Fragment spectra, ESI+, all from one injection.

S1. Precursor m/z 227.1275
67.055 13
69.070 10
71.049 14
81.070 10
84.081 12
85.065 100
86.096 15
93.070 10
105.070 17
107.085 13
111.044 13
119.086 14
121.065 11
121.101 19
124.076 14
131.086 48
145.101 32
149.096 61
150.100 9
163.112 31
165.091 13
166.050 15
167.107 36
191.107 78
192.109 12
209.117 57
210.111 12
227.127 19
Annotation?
Neutral losses: H2O to 209.117, 2 H2O to 191.107, C2H4O2 to 167.107, CH2O2 + H2O to 163.112. Low-mass fragments fit 121.101 C9H13+, 119.086 C9H11+, 107.085 C8H11+, 105.070 C8H9+, 93.070 C7H9+, 86.096 C5H12N+, 84.081 C5H10N+, 81.070 C6H9+, 71.049 C4H7O+, 69.070 C5H9+, 67.055 C5H7+. Retention 2.1 min.

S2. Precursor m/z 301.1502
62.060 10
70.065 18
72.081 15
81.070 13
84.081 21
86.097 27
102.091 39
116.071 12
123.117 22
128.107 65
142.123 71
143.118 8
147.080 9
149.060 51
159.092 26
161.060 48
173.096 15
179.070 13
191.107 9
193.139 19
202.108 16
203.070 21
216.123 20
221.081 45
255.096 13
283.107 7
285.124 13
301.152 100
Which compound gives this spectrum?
Best ion formula, uncertain: C15H22N2NaO3+. The call may need more than this one scan. (p = 0.52). Retention 2.1 min.
Annotated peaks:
301.152 C15H22N2NaO3+ (precursor)
216.123 C11H17N2NaO+•
203.070 C12H11O3+ (C3H11N2Na lost)
202.108 C10H15N2NaO+•
191.107 C12H15O2+ (C3H7N2NaO lost)
179.070 C10H11O3+ (C5H11N2Na lost)
173.096 C12H13O+ (C3H9N2NaO2 lost)
161.060 C10H9O2+ (C5H13N2NaO lost)
159.092 C10H11N2+ (C5H11NaO3 lost)
149.060 C9H9O2+ (C6H13N2NaO lost)
147.080 C10H11O+ (C5H11N2NaO2 lost)
143.118 C7H15N2O+ (C8H7NaO2 lost)
142.123 C8H16NO+ (C7H6NNaO2 lost)
128.107 C7H14NO+ (C8H8NNaO2 lost)
123.117 C9H15+ (C6H7N2NaO3 lost)
116.071 C5H10NO2+ (C10H12NNaO lost)
102.091 C5H12NO+ (C10H10NNaO2 lost)
86.097 C5H12N+
84.081 C5H10N+
81.070 C6H9+
72.081 C4H10N+
70.065 C4H8N+
62.060 C2H8NO+

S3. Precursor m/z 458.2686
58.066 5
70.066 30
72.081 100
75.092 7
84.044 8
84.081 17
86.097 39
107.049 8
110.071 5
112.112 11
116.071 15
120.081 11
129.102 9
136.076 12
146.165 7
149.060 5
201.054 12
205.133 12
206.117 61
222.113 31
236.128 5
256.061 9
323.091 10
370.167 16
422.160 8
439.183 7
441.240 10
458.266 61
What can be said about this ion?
Candidate ion formulas, none certain: C22H40N3O5S+ (89% of fragment height). If right, neutral C22H39N3O5S, [M+H]+. Assuming C22H40N3O5S+: fragments: 441.240 C22H37N2O5S+, 370.167 C18H28NO5S+, 236.128 C13H18NO3+, 222.113 C12H16NO3+, 206.117 C12H16NO2+, 205.133 C12H17N2O+, 149.060 C9H9O2+, 146.165 C7H20N3+, 136.076 C8H10NO+, 129.102 C6H13N2O+, 120.081 C8H10N+, 116.071 C5H10NO2+, 112.112 C7H14N+, 110.071 C5H8N3+, 107.049 C7H7O+, 86.097 C5H12N+, 84.081 C5H10N+, 84.044 C4H6NO+, 75.092 C3H11N2+, 72.081 C4H10N+, 70.066 C4H8N+, 58.066 C3H8N+. Retention 2.1 min.

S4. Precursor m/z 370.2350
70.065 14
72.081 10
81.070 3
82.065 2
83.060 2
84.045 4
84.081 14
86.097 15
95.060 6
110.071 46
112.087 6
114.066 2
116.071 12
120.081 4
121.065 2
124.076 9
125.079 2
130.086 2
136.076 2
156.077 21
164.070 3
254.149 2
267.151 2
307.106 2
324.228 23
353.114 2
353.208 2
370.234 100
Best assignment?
Best ion formula, uncertain: C18H32N3O5+. This scan alone may not settle the call. (p = 0.76). Retention 2.1 min.
Annotated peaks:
370.234 C18H32N3O5+ (precursor)
353.208 C18H29N2O5+ (NH3 lost)
324.228 C17H30N3O3+ (CH2O2 lost)
254.149 C12H20N3O3+ (C6H12O2 lost)
164.070 C9H10NO2+
156.077 C6H10N3O2+
136.076 C8H10NO+
130.086 C6H12NO2+
124.076 C7H10NO+
121.065 C8H9O+
120.081 C8H10N+
116.071 C5H10NO2+
114.066 C4H8N3O+
112.087 C5H10N3+
110.071 C5H8N3+
95.060 C5H7N2+
86.097 C5H12N+
84.081 C5H10N+
84.045 C4H6NO+
83.060 C4H7N2+
82.065 C5H8N+
81.070 C6H9+
72.081 C4H10N+
70.065 C4H8N+

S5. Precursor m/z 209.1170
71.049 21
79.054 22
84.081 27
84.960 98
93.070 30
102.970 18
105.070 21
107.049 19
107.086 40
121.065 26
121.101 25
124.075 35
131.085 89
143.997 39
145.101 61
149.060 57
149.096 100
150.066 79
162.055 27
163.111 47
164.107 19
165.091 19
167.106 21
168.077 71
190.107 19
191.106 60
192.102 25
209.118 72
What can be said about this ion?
Neutral losses: H2O to 191.106, CH2O2 to 163.111, C2H4O2 to 149.096, CH2O2 + H2O to 145.101. Low-mass fragments fit 145.101 C11H13+, 131.085 C10H11+, 121.101 C9H13+, 107.086 C8H11+, 105.070 C8H9+, 93.070 C7H9+, 84.081 C5H10N+, 79.054 C6H7+, 71.049 C4H7O+. Possible markers: 84.081 (lysine or pipecolate immonium). Retention 2.1 min.

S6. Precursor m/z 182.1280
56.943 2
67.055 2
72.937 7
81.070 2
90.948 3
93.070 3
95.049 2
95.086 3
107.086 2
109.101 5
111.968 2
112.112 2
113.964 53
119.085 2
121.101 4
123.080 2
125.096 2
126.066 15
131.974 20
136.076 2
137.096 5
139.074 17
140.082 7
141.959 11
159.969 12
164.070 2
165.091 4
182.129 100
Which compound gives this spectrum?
Likely formula C9H15N3O ([M+H]+, ion C9H16N3O+). Retention 2.1 min.

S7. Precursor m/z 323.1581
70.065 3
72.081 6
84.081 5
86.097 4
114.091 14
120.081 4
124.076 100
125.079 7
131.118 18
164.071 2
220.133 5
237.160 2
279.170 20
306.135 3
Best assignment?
Best ion formula, uncertain: C16H23N2O5+. (p = 0.70). Retention 2.1 min.
Annotated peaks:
279.170 C15H23N2O3+ (CO2 lost)
220.133 C13H18NO2+ (C3H5NO3 lost)
131.118 C6H15N2O+ (C10H8O4 lost)
124.076 C7H10NO+ (C9H13NO4 lost)
120.081 C8H10N+
114.091 C6H12NO+
84.081 C5H10N+
72.081 C4H10N+

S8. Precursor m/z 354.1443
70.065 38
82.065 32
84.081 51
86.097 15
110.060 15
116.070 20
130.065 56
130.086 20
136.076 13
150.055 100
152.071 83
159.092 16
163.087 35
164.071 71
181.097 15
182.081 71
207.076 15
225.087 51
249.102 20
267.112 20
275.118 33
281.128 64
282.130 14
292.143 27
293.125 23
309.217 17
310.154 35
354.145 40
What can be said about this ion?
Tentatively Cc1ncc(CO)c(C2NC(C(=O)O)Cc3c2[nH]c2ccccc32)c1O (C19H19N3O4, [M+H]+). (p = 0.53). Retention 2.1 min.
Structure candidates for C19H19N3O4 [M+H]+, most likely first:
Cc1ncc(CO)c(C2NC(C(=O)O)Cc3c2[nH]c2ccccc32)c1O: 53%
something else: 47%
Annotated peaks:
354.145 C19H20N3O4+ (precursor)
310.154 C18H20N3O2+ (CO2 lost)
292.143 C18H18N3O+ (CH2O3 lost)
281.128 C17H17N2O2+ (C2H3NO2 lost)
275.118 C18H15N2O+ (CH5NO3 lost)
267.112 C16H15N2O2+ (C3H5NO2 lost)
249.102 C16H13N2O+ (C3H7NO3 lost)
225.087 C10H13N2O4+ (C9H7N lost)
207.076 C10H11N2O3+ (C9H9NO lost)
182.081 C9H12NO3+ (C10H8N2O lost)
181.097 C9H13N2O2+ (C10H7NO2 lost)
164.071 C9H10NO2+ (C10H10N2O2 lost)
163.087 C9H11N2O+ (C10H9NO3 lost)
159.092 C10H11N2+ (C9H9NO4 lost)
152.071 C8H10NO2+
150.055 C8H8NO2+
136.076 C8H10NO+
130.086 C6H12NO2+
130.065 C9H8N+
116.070 C5H10NO2+
110.060 C6H8NO+
86.097 C5H12N+
84.081 C5H10N+
82.065 C5H8N+
70.065 C4H8N+

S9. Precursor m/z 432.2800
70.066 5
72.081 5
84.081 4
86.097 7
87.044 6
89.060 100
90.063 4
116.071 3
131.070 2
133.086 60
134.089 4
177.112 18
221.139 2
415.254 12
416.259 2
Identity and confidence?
[M+NH4]+ of C18H38O10, probably Nonaethylene glycol, OCCOCCOCCOCCOCCOCCOCCOCCOCCO. Likely class: Organooxygen compounds. (p = 0.87). Retention 2.1 min.
Structure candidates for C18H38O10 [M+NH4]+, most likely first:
Nonaethylene glycol, OCCOCCOCCOCCOCCOCCOCCOCCOCCO: 87%
something else: 13%
Annotated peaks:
415.254 C18H39O10+ (NH3 lost)
177.112 C8H17O4+
133.086 C6H13O3+
89.060 C4H9O2+
87.044 C4H7O2+

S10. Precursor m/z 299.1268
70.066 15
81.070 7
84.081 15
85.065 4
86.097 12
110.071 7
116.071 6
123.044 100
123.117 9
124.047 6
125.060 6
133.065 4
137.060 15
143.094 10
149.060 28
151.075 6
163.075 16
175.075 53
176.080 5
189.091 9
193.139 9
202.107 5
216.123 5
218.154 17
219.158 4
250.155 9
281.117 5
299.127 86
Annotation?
Candidate ion formulas, none certain: C13H20ClN4O2+ (87% of fragment height). Low-mass fragments fit 125.060 C7H9O2+, 123.117 C9H15+, 116.071 C5H10NO2+, 86.097 C5H12N+, 84.081 C5H10N+, 81.070 C6H9+, 70.066 C4H8N+. Possible markers: 70.066 (proline immonium). Retention 2.0 min.

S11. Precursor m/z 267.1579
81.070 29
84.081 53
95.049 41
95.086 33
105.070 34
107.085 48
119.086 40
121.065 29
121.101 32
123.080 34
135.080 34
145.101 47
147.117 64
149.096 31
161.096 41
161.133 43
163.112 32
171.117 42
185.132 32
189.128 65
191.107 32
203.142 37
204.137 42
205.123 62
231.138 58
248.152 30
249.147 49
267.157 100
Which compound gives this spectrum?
Neutral losses: H2O to 249.147, 2 H2O to 231.138, CH2O2 + H2O to 203.142, C6H10O4 to 121.101. Low-mass fragments fit 161.133 C12H17+, 147.117 C11H15+, 145.101 C11H13+, 121.101 C9H13+, 119.086 C9H11+, 107.085 C8H11+, 105.070 C8H9+, 95.086 C7H11+, 84.081 C5H10N+, 81.070 C6H9+. Possible markers: 84.081 (lysine or pipecolate immonium). Retention 2.0 min.

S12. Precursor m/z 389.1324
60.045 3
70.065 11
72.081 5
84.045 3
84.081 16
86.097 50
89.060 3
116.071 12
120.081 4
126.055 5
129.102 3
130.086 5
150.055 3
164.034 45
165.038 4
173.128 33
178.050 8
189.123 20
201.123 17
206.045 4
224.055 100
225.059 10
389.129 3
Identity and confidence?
Likely formula C19H20N2O7 ([M+H]+, ion C19H21N2O7+). Likely class: Carboxylic acids and derivatives. This scan alone may not settle the call. (p = 0.81). Retention 2.1 min.
Annotated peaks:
224.055 C10H10NO5+ (C9H11NO2 lost)
206.045 C10H8NO4+ (C9H13NO3 lost)
178.050 C9H8NO3+
164.034 C8H6NO3+
130.086 C6H12NO2+
126.055 C6H8NO2+
120.081 C8H10N+
116.071 C5H10NO2+
86.097 C5H12N+
84.081 C5H10N+
72.081 C4H10N+
70.065 C4H8N+

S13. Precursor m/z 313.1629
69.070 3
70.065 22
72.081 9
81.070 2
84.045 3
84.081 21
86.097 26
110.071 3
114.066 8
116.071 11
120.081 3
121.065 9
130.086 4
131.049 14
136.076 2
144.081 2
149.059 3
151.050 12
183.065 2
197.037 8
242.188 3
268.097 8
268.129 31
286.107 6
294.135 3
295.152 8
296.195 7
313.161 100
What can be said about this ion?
Neutral losses: H2O to 295.152. Low-mass fragments fit 144.081 C10H10N+, 136.076 C8H10NO+, 120.081 C8H10N+, 116.071 C5H10NO2+, 86.097 C5H12N+, 84.081 C5H10N+, 84.045 C4H6NO+, 81.070 C6H9+, 72.081 C4H10N+, 70.065 C4H8N+, 69.070 C5H9+. Possible markers: 86.097 (leucine or isoleucine immonium), 84.081 (lysine or pipecolate immonium), 70.065 (proline immonium). Retention 2.1 min.

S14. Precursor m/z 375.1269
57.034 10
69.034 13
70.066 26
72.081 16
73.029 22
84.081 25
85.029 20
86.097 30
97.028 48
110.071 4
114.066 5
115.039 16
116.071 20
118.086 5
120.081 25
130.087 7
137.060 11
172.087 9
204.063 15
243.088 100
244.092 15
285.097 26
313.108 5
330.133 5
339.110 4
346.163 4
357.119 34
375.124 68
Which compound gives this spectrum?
Candidate ion formulas, none certain: C15H20N4NaO6+ (100% of fragment height). Low-mass fragments fit 130.087 C6H12NO2+, 120.081 C8H10N+, 116.071 C5H10NO2+, 115.039 C5H7O3+, 86.097 C5H12N+, 85.029 C4H5O2+, 84.081 C5H10N+, 73.029 C3H5O2+, 72.081 C4H10N+, 70.066 C4H8N+, 69.034 C4H5O+, 57.034 C3H5O+. Possible markers: 120.081 (phenylalanine immonium), 86.097 (leucine or isoleucine immonium), 84.081 (lysine or pipecolate immonium). Retention 2.1 min.

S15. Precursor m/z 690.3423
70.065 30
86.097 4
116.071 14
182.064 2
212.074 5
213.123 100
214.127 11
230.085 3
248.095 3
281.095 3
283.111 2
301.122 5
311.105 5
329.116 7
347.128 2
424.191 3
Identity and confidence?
Likely formula C30H51N5O11S ([M+H]+, ion C30H52N5O11S+). (p = 0.89). Retention 2.0 min.
Structure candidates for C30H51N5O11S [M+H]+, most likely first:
CSCCC(NCC(=O)C(O)C(O)C(O)CO)C(=O)NC(C)C(=O)NC(CC(C)C)C(=O)N1CCCC1C(=O)N1CCCC1C(=O)O (in silico): 20%
something else: 80%
Annotated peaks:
213.123 C10H17N2O3+
212.074 C10H14NO2S+
116.071 C5H10NO2+
70.065 C4H8N+

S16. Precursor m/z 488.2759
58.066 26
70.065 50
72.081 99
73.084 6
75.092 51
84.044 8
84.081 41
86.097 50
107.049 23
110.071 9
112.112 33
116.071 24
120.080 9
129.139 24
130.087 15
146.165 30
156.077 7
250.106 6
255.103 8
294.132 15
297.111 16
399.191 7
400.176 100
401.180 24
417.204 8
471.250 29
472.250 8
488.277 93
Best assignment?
Likely formula C26H37N3O6 ([M+H]+, ion C26H38N3O6+). This scan alone may not settle the call. (p = 0.85). Retention 2.1 min.
Annotated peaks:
488.277 C26H38N3O6+ (precursor)
471.250 C26H35N2O6+ (NH3 lost)
417.204 C22H29N2O6+ (C4H9N lost)
400.176 C22H26NO6+ (C4H12N2 lost)
399.191 C22H27N2O5+ (C4H11NO lost)
294.132 C15H20NO5+ (C11H18N2O lost)
255.103 C16H15O3+
250.106 C13H16NO4+
156.077 C6H10N3O2+
146.165 C7H20N3+
130.087 C6H12NO2+
129.139 C7H17N2+
120.080 C8H10N+
116.071 C5H10NO2+
112.112 C7H14N+
110.071 C5H8N3+
107.049 C7H7O+
86.097 C5H12N+
84.081 C5H10N+
84.044 C4H6NO+
75.092 C3H11N2+
72.081 C4H10N+
70.065 C4H8N+
58.066 C3H8N+

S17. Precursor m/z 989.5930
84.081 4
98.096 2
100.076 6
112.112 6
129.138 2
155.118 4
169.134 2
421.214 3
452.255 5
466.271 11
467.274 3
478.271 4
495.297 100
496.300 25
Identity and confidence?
Best ion formula, uncertain: C56H77N8O8+. (p = 0.69). Retention 2.0 min.
Annotated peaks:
112.112 C7H14N+
100.076 C5H10NO+

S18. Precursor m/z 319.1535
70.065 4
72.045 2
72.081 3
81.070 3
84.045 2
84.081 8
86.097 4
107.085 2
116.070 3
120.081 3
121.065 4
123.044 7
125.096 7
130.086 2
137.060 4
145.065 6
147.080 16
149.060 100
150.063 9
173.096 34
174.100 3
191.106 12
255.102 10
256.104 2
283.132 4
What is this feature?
Best ion formula, uncertain: C18H23O5+. (p = 0.70). Retention 2.1 min.
Annotated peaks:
283.132 C18H19O3+ (2 H2O lost)
255.102 C16H15O3+ (C2H8O2 lost)
191.106 C12H15O2+ (C6H8O3 lost)
173.096 C12H13O+ (C6H10O4 lost)
149.060 C9H9O2+ (C9H14O3 lost)
147.080 C10H11O+ (C8H12O4 lost)
145.065 C10H9O+ (C8H14O4 lost)
137.060 C8H9O2+ (C10H14O3 lost)
125.096 C8H13O+ (C10H10O4 lost)
123.044 C7H7O2+ (C11H16O3 lost)
121.065 C8H9O+ (C10H14O4 lost)

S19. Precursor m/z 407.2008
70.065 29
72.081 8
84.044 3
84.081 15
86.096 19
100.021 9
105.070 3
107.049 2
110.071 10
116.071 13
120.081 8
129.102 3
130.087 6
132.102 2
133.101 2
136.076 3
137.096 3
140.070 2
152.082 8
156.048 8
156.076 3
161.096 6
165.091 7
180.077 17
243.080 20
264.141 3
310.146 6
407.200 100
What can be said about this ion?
Low-mass fragments fit 156.076 C6H10N3O2+, 133.101 C10H13+, 130.087 C6H12NO2+, 120.081 C8H10N+, 116.071 C5H10NO2+, 105.070 C8H9+, 86.096 C5H12N+, 84.081 C5H10N+, 84.044 C4H6NO+, 72.081 C4H10N+, 70.065 C4H8N+. Possible markers: 120.081 (phenylalanine immonium), 86.096 (leucine or isoleucine immonium), 84.081 (lysine or pipecolate immonium). Retention 2.1 min.

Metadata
Organism: Mus musculus
Mass spectrometer: Q Exactive
Study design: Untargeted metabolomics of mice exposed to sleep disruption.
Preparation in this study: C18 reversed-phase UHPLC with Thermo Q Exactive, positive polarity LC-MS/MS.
Sample metadata: strain: C57BL/6N; treatment: sleep disruption (group not specified); method: C18 reversed-phase UHPLC, positive mode, Q Exactive
Project: ONR MouseStudy
Repository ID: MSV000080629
